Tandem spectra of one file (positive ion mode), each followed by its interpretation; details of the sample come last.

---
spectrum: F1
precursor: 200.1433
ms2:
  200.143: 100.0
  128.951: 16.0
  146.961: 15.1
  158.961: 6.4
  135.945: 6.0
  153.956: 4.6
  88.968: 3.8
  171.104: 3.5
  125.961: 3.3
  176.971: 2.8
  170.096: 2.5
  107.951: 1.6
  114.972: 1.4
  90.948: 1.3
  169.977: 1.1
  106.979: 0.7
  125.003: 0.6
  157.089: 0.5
Reads as inorganic or metal-containing ion. Retention 320 s.

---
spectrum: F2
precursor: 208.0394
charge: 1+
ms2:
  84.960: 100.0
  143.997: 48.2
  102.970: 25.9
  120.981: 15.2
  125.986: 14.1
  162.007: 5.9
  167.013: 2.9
Likely calcium adduct ion: CaC7H10N3O2+. Retention 322 s.

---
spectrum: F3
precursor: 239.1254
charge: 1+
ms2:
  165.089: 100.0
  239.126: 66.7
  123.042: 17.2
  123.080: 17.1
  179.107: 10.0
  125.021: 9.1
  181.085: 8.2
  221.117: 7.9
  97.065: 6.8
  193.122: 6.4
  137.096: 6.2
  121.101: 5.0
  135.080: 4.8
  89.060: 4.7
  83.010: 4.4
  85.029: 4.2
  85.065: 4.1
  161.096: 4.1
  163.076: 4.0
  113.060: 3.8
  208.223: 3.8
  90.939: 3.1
Likely formula C11H20O4 ([M+Na]+, ion C11H20NaO4+). Retention 326 s.
Fragment ions: 83.010 = C2H4NaO2+; 85.029 = C4H5O2+; 85.065 = C5H9O+; 89.060 = C4H9O2+; 97.065 = C6H9O+; 121.101 = C9H13+; 123.042 = C5H8NaO2+; 123.080 = C8H11O+; 125.021 = C4H6NaO3+; 135.080 = C9H11O+; 137.096 = C9H13O+; 161.096 = C11H13O+ loss of H7NaO3; 165.089 = C8H14NaO2+ loss of C3H6O2; 179.107 = C11H15O2+ loss of H5NaO2; 239.126 = precursor

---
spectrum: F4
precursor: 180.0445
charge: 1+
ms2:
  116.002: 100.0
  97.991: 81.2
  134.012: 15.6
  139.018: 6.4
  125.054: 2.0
Likely calcium adduct ion: CaC6H10N3O+. Retention 329 s.

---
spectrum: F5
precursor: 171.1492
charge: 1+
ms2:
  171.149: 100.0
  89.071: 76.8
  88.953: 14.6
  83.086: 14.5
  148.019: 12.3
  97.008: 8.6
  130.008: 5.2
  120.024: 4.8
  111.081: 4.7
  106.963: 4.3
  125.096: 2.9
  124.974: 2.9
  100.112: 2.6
Likely formula C9H18N2O ([M+H]+, ion C9H19N2O+). This scan alone may not settle the call. Retention 333 s.
Fragment ions: 83.086 = C6H11+ loss of C3H8N2O; 89.071 = C3H9N2O+ loss of C6H10; 111.081 = C7H11O+ loss of C2H8N2; 171.149 = precursor

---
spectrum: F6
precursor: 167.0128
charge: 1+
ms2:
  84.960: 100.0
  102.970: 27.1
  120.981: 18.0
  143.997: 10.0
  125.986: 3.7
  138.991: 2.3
Reads as inorganic or metal-containing ion. Retention 335 s.

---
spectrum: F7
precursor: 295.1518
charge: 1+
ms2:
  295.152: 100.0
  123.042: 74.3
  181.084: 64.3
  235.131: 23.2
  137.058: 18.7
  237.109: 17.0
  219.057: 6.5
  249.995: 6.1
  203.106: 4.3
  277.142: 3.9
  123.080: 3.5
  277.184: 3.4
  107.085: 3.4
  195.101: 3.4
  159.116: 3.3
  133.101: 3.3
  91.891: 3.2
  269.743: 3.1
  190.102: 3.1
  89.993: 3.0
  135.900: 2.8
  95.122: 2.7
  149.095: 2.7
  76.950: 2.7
Ion formula probably C14H24NaO5+. Retention 338 s.
Fragment ions: 107.085 = C8H11+; 123.042 = C5H8NaO2+; 123.080 = C8H11O+; 133.101 = C10H13+; 137.058 = C6H10NaO2+; 159.116 = C12H15+; 181.084 = C8H14NaO3+; 195.101 = C11H15O3+; 203.106 = C13H15O2+ loss of CH9NaO3; 235.131 = C12H20NaO3+ loss of C2H4O2; 237.109 = C11H18NaO4+ loss of C3H6O; 277.142 = C14H22NaO4+ loss of H2O; 295.152 = precursor

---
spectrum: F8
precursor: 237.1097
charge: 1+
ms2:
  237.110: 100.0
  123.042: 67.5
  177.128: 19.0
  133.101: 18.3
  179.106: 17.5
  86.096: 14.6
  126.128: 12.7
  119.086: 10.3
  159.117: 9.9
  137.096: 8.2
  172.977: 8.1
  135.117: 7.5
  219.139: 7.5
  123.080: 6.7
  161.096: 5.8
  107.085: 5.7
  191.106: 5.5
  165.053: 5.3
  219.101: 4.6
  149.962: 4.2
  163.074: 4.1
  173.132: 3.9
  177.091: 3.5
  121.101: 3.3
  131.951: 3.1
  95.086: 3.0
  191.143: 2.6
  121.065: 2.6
Small ions: 137.096 C9H13O+, 135.117 C10H15+, 123.080 C8H11O+, 107.085 C8H11+, 86.096 C5H12N+. Commonly read as 86.096 (leucine or isoleucine immonium), though other structures fit. Retention 345 s.

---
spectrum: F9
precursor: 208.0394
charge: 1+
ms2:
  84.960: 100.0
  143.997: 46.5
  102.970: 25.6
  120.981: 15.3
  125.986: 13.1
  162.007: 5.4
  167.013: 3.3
Likely calcium adduct ion: CaC7H10N3O2+. Retention 345 s.

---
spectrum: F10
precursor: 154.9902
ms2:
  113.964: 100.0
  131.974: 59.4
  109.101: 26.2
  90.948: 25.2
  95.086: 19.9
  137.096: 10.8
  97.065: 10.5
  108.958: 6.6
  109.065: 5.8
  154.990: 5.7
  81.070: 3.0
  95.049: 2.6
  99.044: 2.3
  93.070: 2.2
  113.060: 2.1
Likely iron adduct ion: FeC4H7N2O+. Retention 347 s.

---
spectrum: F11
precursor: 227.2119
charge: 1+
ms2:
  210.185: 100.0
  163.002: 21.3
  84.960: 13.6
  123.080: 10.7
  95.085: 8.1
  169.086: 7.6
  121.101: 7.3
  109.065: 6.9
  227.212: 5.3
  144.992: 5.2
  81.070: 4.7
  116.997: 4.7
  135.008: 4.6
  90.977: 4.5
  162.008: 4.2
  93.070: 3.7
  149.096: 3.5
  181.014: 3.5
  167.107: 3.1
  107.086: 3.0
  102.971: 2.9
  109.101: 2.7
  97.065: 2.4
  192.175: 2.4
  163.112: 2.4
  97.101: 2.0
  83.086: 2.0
Likely formula C13H26N2O ([M+H]+, ion C13H27N2O+). Retention 363 s.
Fragment ions: 81.070 = C6H9+; 95.085 = C7H11+; 109.065 = C7H9O+; 121.101 = C9H13+; 123.080 = C8H11O+; 210.185 = C13H24NO+ loss of NH3; 227.212 = precursor

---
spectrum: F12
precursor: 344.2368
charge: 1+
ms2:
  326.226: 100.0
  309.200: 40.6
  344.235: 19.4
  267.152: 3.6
Ion formula probably C17H34N3O2S+. Retention 367 s.
Fragment ions: 309.200 = C17H29N2OS+ loss of H2O + NH3; 326.226 = C17H32N3OS+ loss of H2O; 344.235 = precursor

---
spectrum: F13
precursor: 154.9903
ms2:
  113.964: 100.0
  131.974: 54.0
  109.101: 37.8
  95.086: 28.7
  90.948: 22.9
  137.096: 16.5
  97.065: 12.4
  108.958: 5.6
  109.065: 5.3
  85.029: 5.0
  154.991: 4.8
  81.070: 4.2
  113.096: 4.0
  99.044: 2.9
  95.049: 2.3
Likely iron adduct ion: FeC4H7N2O+. Retention 379 s.

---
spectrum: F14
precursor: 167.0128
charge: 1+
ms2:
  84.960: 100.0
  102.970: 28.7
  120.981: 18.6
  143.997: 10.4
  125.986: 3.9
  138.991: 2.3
Reads as inorganic or metal-containing ion. Retention 388 s.

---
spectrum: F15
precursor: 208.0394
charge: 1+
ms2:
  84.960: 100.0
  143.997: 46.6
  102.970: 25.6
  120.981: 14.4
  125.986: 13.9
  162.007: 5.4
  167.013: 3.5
Likely calcium adduct ion: CaC7H10N3O2+. Retention 396 s.

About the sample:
Source given for the study: environmental samples
Instrument: Q Exactive
Extract: solid phase extraction (PPL), methanol
Material: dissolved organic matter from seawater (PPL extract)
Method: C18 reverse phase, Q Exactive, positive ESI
Setting: oxycline
Data set: Lab ETNP 2017 and 2018
Keywords: DOM, marine metabolomes
